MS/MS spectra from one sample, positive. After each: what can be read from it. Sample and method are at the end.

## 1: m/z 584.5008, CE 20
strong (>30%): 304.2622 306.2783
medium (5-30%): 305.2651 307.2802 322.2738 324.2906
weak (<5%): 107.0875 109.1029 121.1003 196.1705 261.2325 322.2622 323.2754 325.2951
Fragments: 324.2906 C20H38NO2+, 306.2783 C20H36NO+, 304.2622 C20H34NO+. Likely formula C38H65NO3 ([M+H]+, ion C38H66NO3+). Likely class: Fatty Acyls. Confidence 0.83. tR 266 s.
Ranked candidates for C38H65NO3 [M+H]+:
CCC=CCC=CCC=CCCCCCCCC(=O)NCCOC(=O)CCCCCCCC=CCC=CCCCCC (in silico) 11%
none of these 89%

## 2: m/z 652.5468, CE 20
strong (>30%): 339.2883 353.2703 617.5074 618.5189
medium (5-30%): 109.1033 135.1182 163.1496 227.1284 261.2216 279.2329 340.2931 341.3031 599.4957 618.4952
Tentative composition C39H74NO6+. A better scan would help confirm this. Confidence 0.79. tR 266 s.

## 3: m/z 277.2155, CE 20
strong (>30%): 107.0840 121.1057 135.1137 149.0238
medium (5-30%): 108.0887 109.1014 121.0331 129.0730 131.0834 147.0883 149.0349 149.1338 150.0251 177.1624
Tentative composition C18H29O2+. This spectrum alone may not be enough to confirm it. Some main peaks are unassigned, so the spectrum may be mixed. tR 267 s.

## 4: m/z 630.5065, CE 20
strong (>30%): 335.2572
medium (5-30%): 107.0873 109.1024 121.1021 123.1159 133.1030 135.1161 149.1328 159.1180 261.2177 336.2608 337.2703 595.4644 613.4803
Likely formula C39H64O5 ([M+NH4]+, ion C39H68NO5+). Likely class: Glycerolipids. A better scan would help confirm this. Confidence 0.92. tR 268 s.

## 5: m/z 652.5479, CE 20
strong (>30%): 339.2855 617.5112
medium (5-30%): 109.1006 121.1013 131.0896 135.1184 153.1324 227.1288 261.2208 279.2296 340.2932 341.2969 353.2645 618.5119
Losses from the precursor: H2O + NH3 to 617.5112. Tentative composition C39H74NO6+. A better scan would help confirm this. Some main peaks are unassigned, so the spectrum may be mixed. tR 268 s.

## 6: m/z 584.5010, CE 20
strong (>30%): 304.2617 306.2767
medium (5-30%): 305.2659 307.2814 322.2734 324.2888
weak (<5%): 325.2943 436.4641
Fragments: 324.2888 C20H38NO2+, 322.2734 C20H36NO2+, 304.2617 C20H34NO+. Likely formula C38H65NO3 ([M+H]+, ion C38H66NO3+). Likely class: Fatty Acyls. Confidence 0.84. tR 268 s.
Ranked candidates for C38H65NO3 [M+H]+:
CCC=CCC=CCC=CCCCCCCCC(=O)NCCOC(=O)CCCCCCCC=CCC=CCCCCC (in silico) 11%
none of these 89%

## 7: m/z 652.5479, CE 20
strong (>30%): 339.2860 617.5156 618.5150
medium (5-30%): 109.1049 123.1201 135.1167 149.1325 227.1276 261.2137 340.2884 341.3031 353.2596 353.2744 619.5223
Losses from the precursor: H2O + NH3 to 617.5156. Tentative composition C39H74NO6+. A better scan would help confirm this. tR 269 s.

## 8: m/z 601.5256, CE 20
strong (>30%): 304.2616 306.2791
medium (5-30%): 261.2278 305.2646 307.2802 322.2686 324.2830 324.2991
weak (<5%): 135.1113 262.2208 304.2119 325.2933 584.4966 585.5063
Tentative composition C38H69N2O3+. This ion alone may not settle the call. tR 269 s.

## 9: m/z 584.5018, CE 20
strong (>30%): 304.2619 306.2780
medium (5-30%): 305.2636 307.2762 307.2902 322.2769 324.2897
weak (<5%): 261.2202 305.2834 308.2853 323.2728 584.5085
Fragment formulas: 324.2897 C20H38NO2+, 306.2780 C20H36NO+, 304.2619 C20H34NO+. Likely formula C38H65NO3 ([M+H]+, ion C38H66NO3+). Likely class: Fatty Acyls. Confidence 0.83. tR 270 s.
Ranked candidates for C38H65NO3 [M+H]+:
CCC=CCC=CCC=CCCCCCCCC(=O)NCCOC(=O)CCCCCCCC=CCC=CCCCCC (in silico) 11%
none of these 89%

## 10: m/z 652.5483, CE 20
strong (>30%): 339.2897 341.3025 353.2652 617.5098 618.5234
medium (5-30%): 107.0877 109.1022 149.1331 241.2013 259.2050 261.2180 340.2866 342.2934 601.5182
Tentative composition C39H74NO6+. A better scan would help confirm this. tR 270 s.

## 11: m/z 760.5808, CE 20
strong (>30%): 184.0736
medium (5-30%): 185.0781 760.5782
Likely formula C42H82NO8P ([M+H]+, ion C42H83NO8P+). Likely class: Glycerophospholipids. Confidence 0.81. tR 270 s.

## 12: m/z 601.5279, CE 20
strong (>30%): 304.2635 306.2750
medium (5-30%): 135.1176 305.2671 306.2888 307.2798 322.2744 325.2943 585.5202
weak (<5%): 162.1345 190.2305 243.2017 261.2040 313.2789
Tentative composition C38H69N2O3+. This ion alone may not settle the call. Confidence 0.82. tR 270 s.

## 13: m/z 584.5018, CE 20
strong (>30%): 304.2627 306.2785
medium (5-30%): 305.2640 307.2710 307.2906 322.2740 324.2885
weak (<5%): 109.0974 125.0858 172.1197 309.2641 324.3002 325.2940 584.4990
Likely formula C38H65NO3 ([M+H]+, ion C38H66NO3+). Likely class: Fatty Acyls. Confidence 0.80. tR 270 s.
Ranked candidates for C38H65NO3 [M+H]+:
CCC=CCC=CCC=CCCCCCCCC(=O)NCCOC(=O)CCCCCCCC=CCC=CCCCCC (in silico) 11%
none of these 89%

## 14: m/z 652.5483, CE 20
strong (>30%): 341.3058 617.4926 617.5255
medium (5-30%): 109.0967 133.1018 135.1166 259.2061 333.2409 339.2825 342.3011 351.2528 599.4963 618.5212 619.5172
Fragments: 351.2528 C21H35O4+, 342.3011 C20H40NO3+, 341.3058 C21H41O3+, 333.2409 C21H33O3+, 259.2061 C18H27O+, 133.1018 C10H13+. Likely formula C39H70O6 ([M+NH4]+, ion C39H74NO6+). Likely class: Glycerolipids. Confidence 0.74. tR 271 s.

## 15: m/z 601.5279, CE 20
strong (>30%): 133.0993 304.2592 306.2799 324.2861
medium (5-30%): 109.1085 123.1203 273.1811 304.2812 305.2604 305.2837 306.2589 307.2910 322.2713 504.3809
Tentative composition C38H69N2O3+. This ion alone may not settle the call. Some main peaks are unassigned, so the spectrum may be mixed. tR 271 s.

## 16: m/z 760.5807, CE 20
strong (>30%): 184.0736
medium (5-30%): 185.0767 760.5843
Likely formula C42H82NO8P ([M+H]+, ion C42H83NO8P+). Likely class: Glycerophospholipids. Confidence 0.89. tR 272 s.

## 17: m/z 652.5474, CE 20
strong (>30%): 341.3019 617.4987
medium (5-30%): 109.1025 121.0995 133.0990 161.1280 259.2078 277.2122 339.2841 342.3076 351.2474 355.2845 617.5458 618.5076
Tentative composition C39H74NO6+. A better scan would help confirm this. tR 272 s.

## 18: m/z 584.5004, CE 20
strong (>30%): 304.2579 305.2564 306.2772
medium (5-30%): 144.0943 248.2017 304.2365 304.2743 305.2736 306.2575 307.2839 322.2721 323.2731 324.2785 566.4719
Tentative composition C38H66NO3+. A better scan would help confirm this. tR 272 s.

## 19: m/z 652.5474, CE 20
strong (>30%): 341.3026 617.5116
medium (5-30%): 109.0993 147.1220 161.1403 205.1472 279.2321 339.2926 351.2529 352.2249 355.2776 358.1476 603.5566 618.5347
Losses from the precursor: H2O + NH3 to 617.5116. Peaks explained: 617.5116 C39H69O5+, 351.2529 C21H35O4+, 279.2321 C18H31O2+. Tentative composition C39H74NO6+. tR 273 s.

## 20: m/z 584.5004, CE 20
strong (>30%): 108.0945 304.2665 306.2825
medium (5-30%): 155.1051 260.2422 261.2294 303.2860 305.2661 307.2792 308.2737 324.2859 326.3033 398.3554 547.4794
Tentative composition C38H66NO3+. A better scan would help confirm this. tR 273 s.

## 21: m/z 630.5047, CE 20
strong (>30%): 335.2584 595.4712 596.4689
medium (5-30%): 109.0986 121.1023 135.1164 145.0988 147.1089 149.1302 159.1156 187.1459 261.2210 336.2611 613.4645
Losses from the precursor: H2O + NH3 to 595.4712. Composition C39H68NO5+; not identified further. Likely class: Glycerolipids. A better scan would help confirm this. Confidence 0.98. tR 273 s.

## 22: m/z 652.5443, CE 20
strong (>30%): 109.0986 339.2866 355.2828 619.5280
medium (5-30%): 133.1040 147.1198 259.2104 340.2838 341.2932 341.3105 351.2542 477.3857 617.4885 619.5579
Tentative composition C39H74NO6+. A better scan would help confirm this. tR 274 s.

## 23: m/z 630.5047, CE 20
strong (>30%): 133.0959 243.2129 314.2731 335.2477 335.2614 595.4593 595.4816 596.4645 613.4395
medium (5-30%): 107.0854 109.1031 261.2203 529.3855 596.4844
Main product ions: 529.3855 C33H53O5+, 261.2203 C18H29O+, 107.0854 C8H11+. Tentative composition C39H68NO5+. tR 274 s.

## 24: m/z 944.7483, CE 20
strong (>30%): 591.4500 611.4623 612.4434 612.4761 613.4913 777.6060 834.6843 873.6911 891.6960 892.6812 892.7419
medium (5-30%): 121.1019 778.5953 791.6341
Not annotated. tR 274 s.

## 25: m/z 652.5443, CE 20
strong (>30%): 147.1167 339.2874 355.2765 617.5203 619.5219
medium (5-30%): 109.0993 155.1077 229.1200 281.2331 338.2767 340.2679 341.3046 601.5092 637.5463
Tentative composition C39H74NO6+. A better scan would help confirm this. tR 275 s.

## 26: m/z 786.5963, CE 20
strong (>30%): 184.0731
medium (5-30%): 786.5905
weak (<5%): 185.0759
Tentative composition C44H85NO8P+. Likely class: Glycerophospholipids. Confidence 0.81. tR 275 s.

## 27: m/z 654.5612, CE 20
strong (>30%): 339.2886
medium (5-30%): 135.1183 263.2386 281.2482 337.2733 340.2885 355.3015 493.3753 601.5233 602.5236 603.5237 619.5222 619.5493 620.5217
Main product ions: 620.5217 C38H70NO5+, 339.2886 C21H39O3+, 281.2482 C18H33O2+. Tentative composition C39H76NO6+. Confidence 0.56. tR 276 s.

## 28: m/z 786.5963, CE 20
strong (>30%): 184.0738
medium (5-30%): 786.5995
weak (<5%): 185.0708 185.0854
Tentative composition C44H85NO8P+. Confidence 0.60. tR 276 s.

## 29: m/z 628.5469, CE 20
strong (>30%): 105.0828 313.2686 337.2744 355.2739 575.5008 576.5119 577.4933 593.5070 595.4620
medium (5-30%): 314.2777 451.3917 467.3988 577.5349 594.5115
Fragment formulas: 575.5008 C37H67O4+, 337.2744 C21H37O3+. Tentative composition C37H74NO6+. Some main peaks are unassigned, so the spectrum may be mixed. tR 276 s.

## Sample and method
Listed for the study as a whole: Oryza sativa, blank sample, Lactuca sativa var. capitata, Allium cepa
Mass spectrometer: Waters Xevo G2 Q-Tof
Sample: tissue: seed; organism: Glycine max
Project: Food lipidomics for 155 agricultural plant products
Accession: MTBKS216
